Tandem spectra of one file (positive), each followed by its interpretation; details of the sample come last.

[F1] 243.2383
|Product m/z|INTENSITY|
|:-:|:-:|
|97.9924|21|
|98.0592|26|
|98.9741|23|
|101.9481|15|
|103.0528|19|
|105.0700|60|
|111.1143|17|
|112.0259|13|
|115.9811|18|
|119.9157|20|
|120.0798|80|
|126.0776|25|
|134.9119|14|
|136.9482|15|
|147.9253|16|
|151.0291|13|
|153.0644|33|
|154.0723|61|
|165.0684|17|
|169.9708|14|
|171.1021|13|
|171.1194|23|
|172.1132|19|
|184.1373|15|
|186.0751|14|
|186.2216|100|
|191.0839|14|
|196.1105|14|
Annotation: Small ions: 111.1143 C8H15+. Retention time: 10.7 min.

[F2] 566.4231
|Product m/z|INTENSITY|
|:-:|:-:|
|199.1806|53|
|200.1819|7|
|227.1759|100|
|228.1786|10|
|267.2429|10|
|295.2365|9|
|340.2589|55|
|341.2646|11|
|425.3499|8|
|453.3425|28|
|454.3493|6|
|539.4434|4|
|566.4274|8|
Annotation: [M+H]+ of C30H55N5O5; a weak lead is Viscumamide, CCC(C)C1NC(=O)C(CC(C)C)NC(=O)C(C(C)CC)NC(=O)C(CC(C)C)NC(=O)C(CC(C)C)NC1=O or something close to it. Likely class: Carboxylic acids and derivatives. Retention time: 10.5 min.
Ranked candidates for C30H55N5O5 [M+H]+: CC(C)CC1NC(=O)C(CC(C)C)NC(=O)C(CC(C)C)NC(=O)C(CC(C)C)NC(=O)C(CC(C)C)NC1=O: 0.19; Viscumamide, CCC(C)C1NC(=O)C(CC(C)C)NC(=O)C(C(C)CC)NC(=O)C(CC(C)C)NC(=O)C(CC(C)C)NC1=O: 0.13; Clavatustide C, CCC(C)C1NC(=O)C(CC(C)C)NC(=O)C(CC(C)C)NC(=O)C(CC(C)C)NC(=O)C(C(C)CC)NC1=O: 0.07; Cyclo-(L-Ile-Leu-Leu-Leu-Leu), CCC(C)C1NC(=O)C(CC(C)C)NC(=O)C(CC(C)C)NC(=O)C(CC(C)C)NC(=O)C(CC(C)C)NC1=O: 0.07; other: 0.54
Peak assignments: m/z 566.4274 precursor; m/z 340.2589 C18H34N3O3+; m/z 295.2365 C17H31N2O2+; m/z 267.2429 C16H31N2O+; m/z 199.1806 C11H23N2O+

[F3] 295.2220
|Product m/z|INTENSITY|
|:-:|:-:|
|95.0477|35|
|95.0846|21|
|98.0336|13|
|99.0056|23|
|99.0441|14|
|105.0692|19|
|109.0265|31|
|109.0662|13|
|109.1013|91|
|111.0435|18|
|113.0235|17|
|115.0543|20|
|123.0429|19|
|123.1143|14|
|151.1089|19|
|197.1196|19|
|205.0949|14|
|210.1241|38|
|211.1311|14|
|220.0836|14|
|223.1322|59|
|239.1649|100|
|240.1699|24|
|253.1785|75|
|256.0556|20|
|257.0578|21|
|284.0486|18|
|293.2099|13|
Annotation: Ion formula probably C18H31O3+. Retention time: 10.9 min.
Ranked candidates for C18H30O3 [M+H]+: CCCCCCCc1cc(O)c(CCCCCC)c(=O)o1: 0.20; Photopyrone D, CC(C)CCCCCCc1c(O)cc(CC(C)C)oc1=O: 0.05; 3-heptyl-6-hexyl-4-hydroxypyran-2-one, CCCCCCCc1c(O)cc(CCCCCC)oc1=O: 0.03; other: 0.72
Peak assignments: m/z 253.1785 C15H25O3+ (loss of C3H6); m/z 239.1649 C14H23O3+ (loss of C4H8); m/z 223.1322 C13H19O3+ (loss of C5H12); m/z 211.1311 C12H19O3+ (loss of C6H12); m/z 123.1143 C9H15+; m/z 123.0429 C7H7O2+; m/z 115.0543 C9H7+; m/z 113.0235 C5H5O3+; m/z 111.0435 C6H7O2+; m/z 109.1013 C8H13+; m/z 109.0265 C6H5O2+; m/z 105.0692 C8H9+; m/z 99.0441 C5H7O2+; m/z 99.0056 C4H3O3+; m/z 95.0846 C7H11+; m/z 95.0477 C6H7O+

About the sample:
Species: Photorhabdus or Xenorhabdus
Instrument: impact
Preparation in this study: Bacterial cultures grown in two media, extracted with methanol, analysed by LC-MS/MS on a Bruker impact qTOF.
Method: Bruker impact qTOF LC-MS/MS
Extract: methanol
Material: bacterial culture extract
Data set: PhotoXeno Thai screen
Repository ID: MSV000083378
